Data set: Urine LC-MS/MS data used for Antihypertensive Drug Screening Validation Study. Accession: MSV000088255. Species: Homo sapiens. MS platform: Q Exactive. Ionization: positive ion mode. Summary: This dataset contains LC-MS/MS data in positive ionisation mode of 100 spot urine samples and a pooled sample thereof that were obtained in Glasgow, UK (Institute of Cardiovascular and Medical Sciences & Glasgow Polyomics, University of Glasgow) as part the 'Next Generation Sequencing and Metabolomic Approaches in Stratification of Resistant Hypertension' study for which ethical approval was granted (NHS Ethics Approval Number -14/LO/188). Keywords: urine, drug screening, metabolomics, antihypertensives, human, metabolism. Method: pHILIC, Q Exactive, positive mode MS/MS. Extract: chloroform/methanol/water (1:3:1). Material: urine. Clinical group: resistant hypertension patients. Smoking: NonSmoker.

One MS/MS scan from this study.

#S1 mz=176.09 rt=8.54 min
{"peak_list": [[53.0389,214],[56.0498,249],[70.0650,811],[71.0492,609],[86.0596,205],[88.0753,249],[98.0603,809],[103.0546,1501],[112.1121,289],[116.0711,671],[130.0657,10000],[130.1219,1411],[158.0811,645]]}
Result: Small ions: 158.0811 C7H12NO3+, 98.0603 C5H8NO+, 71.0492 C4H7O+, 70.0650 C4H8N+.
